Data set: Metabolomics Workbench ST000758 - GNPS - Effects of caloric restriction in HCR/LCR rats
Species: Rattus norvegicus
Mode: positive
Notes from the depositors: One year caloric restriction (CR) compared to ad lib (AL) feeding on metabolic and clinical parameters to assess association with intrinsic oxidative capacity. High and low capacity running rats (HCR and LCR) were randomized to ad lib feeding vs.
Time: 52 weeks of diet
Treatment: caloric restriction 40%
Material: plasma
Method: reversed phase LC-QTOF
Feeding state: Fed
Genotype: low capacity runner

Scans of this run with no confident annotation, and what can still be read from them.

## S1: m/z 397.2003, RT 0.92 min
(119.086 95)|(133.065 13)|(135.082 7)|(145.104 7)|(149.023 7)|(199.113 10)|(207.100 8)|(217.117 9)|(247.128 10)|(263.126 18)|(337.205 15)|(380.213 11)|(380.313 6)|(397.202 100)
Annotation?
Best ion formula, uncertain: C24H29O5+. This scan alone may not settle the call. Confidence 0.89.
Peak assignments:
- 397.202 = C24H29O5+ precursor
- 199.113 = C14H15O+
- 149.023 = C8H5O3+
- 135.082 = C9H11O+
- 133.065 = C9H9O+
- 119.086 = C9H11+
Ranked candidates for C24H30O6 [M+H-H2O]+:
- Dimethyldibenzylidene sorbitol, Cc1ccc(C2OC3COC(c4ccc(C)c(C)c4)OC3C(C(O)CO)O2)cc1C (17%)
- Cc1ccc(C)c(C2OC3COC(c4cc(C)ccc4C)OC3C(C(O)CO)O2)c1 (6%)
- not listed (77%)

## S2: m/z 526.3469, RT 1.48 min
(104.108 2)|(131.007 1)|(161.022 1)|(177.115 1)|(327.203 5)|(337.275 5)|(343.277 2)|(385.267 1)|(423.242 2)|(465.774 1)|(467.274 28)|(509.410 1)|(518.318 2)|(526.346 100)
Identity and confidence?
Mass differences fit C3H9N to 467.274. Small ions: 104.108 C5H14NO+.

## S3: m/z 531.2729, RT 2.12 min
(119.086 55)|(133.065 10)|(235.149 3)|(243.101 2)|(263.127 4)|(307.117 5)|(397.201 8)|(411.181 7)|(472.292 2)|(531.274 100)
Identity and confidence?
Best ion formula, uncertain: C33H39O6+. Another ion of the same compound would help confirm this. Confidence 0.79.
Peak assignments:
- 531.274 = C33H39O6+ precursor
- 411.181 = C24H27O6+
- 397.201 = C24H29O5+
- 307.117 = C16H19O6+
- 263.127 = C15H19O4+
- 235.149 = C18H19+
- 133.065 = C9H9O+
- 119.086 = C9H11+

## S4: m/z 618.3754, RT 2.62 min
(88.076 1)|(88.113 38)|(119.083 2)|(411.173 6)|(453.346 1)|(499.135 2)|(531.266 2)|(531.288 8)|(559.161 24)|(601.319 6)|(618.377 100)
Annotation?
Best ion formula, uncertain: C29H58NNaO9P+. Another ion of the same compound would help confirm this.

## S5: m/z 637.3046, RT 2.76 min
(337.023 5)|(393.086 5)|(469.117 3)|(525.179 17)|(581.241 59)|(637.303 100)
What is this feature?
Best ion formula, uncertain: C33H51O8P2+. Another ion of the same compound would help confirm this. Confidence 0.76.
Peak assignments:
- 637.303 = C33H51O8P2+ precursor
- 581.241 = C29H43O8P2+ (C4H8 lost)
- 525.179 = C25H35O8P2+
- 469.117 = C21H27O8P2+
- 393.086 = C15H23O8P2+

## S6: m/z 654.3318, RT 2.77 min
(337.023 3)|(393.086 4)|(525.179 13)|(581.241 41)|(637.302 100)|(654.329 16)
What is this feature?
Best ion formula, uncertain: C33H54NO8P2+.

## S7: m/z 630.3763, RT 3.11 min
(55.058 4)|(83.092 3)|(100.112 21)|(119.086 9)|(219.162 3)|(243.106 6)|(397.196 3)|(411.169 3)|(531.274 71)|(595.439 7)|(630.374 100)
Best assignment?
Small ions: 119.086 C9H11+, 100.112 C6H14N+.

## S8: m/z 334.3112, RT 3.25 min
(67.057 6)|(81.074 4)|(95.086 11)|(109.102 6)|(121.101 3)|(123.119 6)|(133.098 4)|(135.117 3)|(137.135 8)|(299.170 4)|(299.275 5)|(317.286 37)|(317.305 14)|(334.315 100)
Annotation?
Mass differences fit NH3 to 317.286, H2O + NH3 to 299.275. Small ions: 135.117 C10H15+, 121.101 C9H13+, 109.102 C8H13+, 95.086 C7H11+.

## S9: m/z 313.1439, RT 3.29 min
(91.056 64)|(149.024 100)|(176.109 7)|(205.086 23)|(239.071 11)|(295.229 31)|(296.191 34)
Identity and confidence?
Likely Benzyl butyl phthalate, CCCCOC(=O)c1ccccc1C(=O)OCc1ccccc1 or a close isomer (C19H20O4, [M+H]+). This scan alone may not settle the call. Confidence 0.82.
Peak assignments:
- 239.071 = C15H11O3+ (C4H10O lost)
- 205.086 = C12H13O3+
- 149.024 = C8H5O3+
Ranked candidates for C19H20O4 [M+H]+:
- Benzyl butyl phthalate, CCCCOC(=O)c1ccccc1C(=O)OCc1ccccc1 (82%)
- not listed (18%)

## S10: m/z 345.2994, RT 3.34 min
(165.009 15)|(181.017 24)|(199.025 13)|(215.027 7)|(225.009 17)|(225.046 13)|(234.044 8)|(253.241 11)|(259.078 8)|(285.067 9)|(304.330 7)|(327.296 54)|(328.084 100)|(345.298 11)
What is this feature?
Best ion formula, uncertain: C20H41O4+. This scan alone may not settle the call. Much of the strong signal is not assigned to this ion.

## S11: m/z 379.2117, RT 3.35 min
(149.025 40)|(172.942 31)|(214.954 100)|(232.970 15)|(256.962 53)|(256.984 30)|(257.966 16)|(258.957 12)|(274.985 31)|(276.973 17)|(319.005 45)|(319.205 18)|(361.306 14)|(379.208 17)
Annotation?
Best ion formula, uncertain: C21H31O6+. This scan alone may not settle the call. Much of the strong signal is not assigned to this ion.

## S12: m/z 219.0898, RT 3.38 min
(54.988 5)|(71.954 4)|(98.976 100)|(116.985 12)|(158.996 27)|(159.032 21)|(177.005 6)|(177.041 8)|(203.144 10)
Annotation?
Reads as metal adduct ion. Confidence 0.71.

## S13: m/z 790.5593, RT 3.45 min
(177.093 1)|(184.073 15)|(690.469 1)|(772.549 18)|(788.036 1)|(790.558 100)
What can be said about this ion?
Best ion formula, uncertain: C42H81NO10P+. This scan alone may not settle the call. Confidence 0.83.
Peak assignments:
- 790.558 = C42H81NO10P+ precursor
- 772.549 = C42H79NO9P+ (H2O lost)
- 184.073 = C5H15NO4P+
- 177.093 = C11H13O2+

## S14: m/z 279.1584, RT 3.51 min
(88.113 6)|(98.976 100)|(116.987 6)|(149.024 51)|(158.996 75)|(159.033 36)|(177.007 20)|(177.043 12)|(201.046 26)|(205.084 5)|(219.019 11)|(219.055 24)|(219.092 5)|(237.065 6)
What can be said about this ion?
Likely calcium adduct ion: CaC10H27N2O4+. Confidence 0.73.

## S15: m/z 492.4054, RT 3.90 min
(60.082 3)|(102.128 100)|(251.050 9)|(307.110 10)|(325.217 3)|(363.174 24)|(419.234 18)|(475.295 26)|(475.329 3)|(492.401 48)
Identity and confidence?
Tentative formulas, best first: C30H54NO4+ 0.22. Small ions: 102.128 C6H16N+.

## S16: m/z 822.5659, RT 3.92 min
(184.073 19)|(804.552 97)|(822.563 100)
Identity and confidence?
Probably PC 38:6;O, C46H80NO9P, as [M+H]+. Confidence 0.83.
Peak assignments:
- 822.563 = C46H81NO9P+ precursor
- 804.552 = C46H79NO8P+ (H2O lost)
- 184.073 = C5H15NO4P+

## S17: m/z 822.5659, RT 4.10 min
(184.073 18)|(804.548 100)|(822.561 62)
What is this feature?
Best ion formula, uncertain: C46H81NO9P+. This scan alone may not settle the call.

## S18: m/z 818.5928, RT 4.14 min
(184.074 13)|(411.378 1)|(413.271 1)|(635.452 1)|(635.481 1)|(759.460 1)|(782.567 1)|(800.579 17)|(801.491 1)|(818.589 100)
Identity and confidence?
Best ion formula, uncertain: C44H85NO10P+. This scan alone may not settle the call. Confidence 0.72.
Peak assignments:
- 818.589 = C44H85NO10P+ precursor
- 800.579 = C44H83NO9P+ (H2O lost)
- 782.567 = C44H81NO8P+ (2 H2O lost)
- 184.074 = C5H15NO4P+

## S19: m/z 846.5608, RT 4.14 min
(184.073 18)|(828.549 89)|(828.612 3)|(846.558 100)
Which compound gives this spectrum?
Best ion formula, uncertain: C46H82NNaO9P+. Another ion of the same compound would help confirm this. Confidence 0.56.
Peak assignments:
- 846.558 = C46H82NNaO9P+ precursor
- 828.549 = C46H80NNaO8P+ (H2O lost)

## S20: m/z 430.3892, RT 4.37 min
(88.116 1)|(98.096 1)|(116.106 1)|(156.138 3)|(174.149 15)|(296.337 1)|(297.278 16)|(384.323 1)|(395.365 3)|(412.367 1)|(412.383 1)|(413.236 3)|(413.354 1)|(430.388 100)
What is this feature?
Tentative formulas, best first: C25H52NO4+ 0.69. Under C25H52NO4+: fragments: 297.278 C19H37O2+, 174.149 C9H20NO2+, 116.106 C6H14NO+.

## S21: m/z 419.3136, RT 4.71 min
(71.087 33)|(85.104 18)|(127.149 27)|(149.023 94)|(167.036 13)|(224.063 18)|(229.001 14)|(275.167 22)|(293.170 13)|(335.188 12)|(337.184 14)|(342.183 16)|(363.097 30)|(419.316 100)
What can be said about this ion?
C26H43O4+; most likely C26H42O4 as [M+H]+. No structure assigned.

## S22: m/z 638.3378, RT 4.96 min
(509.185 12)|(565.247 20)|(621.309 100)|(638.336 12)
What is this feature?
Best ion formula, uncertain: C33H54NO7P2+. Confidence 0.59.
Peak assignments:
- 638.336 = C33H54NO7P2+ precursor
- 621.309 = C33H51O7P2+ (NH3 lost)
- 565.247 = C29H43O7P2+ (C4H11N lost)
- 509.185 = C25H35O7P2+
Ranked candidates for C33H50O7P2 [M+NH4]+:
- CC(C)(C)c1ccc(OP2OCC3(CO2)COP(=O)(Oc2ccc(C(C)(C)C)cc2C(C)(C)C)OC3)c(C(C)(C)C)c1 (38%)
- not listed (62%)

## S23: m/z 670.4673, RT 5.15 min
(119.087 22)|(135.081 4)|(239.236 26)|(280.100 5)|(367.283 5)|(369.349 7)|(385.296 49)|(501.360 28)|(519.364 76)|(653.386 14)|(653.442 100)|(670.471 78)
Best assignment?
Best ion formula, uncertain: C40H64NO7+. Confidence 0.62.
Peak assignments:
- 670.471 = C40H64NO7+ precursor
- 653.442 = C40H61O7+ (NH3 lost)
- 501.360 = C31H49O5+
- 385.296 = C22H41O5+
- 239.236 = C16H31O+
- 119.087 = C9H11+

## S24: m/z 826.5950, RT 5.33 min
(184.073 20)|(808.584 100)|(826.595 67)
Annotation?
C46H85NO9P+; most likely C46H84NO9P as [M+H]+. No structure assigned. Likely class: Glycerophospholipids. Confidence 0.84.
Peak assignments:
- 826.595 = C46H85NO9P+ precursor
- 808.584 = C46H83NO8P+ (H2O lost)
- 184.073 = C5H15NO4P+

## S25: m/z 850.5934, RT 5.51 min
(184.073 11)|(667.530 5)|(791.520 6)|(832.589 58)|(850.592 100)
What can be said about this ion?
Probably PC 40:6;O, C48H84NO9P, as [M+H]+. Confidence 0.85.
Peak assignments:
- 850.592 = C48H85NO9P+ precursor
- 832.589 = C48H83NO8P+ (H2O lost)
- 791.520 = C45H76O9P+ (C3H9N lost)
- 184.073 = C5H15NO4P+

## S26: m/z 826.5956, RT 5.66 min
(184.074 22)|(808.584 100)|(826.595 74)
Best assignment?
C46H85NO9P+; most likely C46H84NO9P as [M+H]+. No structure assigned. Likely class: Glycerophospholipids. Confidence 0.84.
Peak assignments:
- 826.595 = C46H85NO9P+ precursor
- 808.584 = C46H83NO8P+ (H2O lost)
- 184.074 = C5H15NO4P+

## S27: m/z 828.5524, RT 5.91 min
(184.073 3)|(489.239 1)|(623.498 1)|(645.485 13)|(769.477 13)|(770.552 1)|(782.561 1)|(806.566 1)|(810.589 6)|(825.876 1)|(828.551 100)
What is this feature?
C46H80NNaO8P+; most likely C46H80NO8P as [M+Na]+. No structure assigned. Likely class: Glycerophospholipids. Confidence 0.89.
Peak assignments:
- 828.551 = C46H80NNaO8P+ precursor
- 769.477 = C43H71NaO8P+ (C3H9N lost)

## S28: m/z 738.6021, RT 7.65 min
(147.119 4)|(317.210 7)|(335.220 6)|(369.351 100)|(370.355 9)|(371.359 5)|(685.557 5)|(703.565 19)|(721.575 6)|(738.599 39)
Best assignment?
[M+NH4]+ of C47H76O5; a weak lead is CCCCCC(O)C=CC1C(O)CC(=O)C1CC=CCCCC(=O)OC1CCC2(C)C(=CCC3C2CCC2(C)C(C(C)CCCC(C)C)CCC32)C1 or something close to it. Likely class: Steroids and steroid derivatives. Confidence 0.51.
Peak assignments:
- 738.599 = C47H80NO5+ precursor
- 721.575 = C47H77O5+ (NH3 lost)
- 703.565 = C47H75O4+ (H2O + NH3 lost)
- 685.557 = C47H73O3+ (2 H2O + NH3 lost)
- 369.351 = C27H45+
Ranked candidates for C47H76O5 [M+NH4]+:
- CCCCCC(O)C=CC1C(O)CC(=O)C1CC=CCCCC(=O)OC1CCC2(C)C(=CCC3C2CCC2(C)C(C(C)CCCC(C)C)CCC32)C1 (30%)
- not listed (70%)

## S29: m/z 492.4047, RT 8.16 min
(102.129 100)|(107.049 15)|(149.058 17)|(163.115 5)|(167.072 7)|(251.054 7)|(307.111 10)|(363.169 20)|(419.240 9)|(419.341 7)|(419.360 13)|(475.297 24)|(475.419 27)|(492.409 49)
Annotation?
Tentative formulas, best first: C30H54NO4+ 0.21. Small ions: 102.129 C6H16N+.
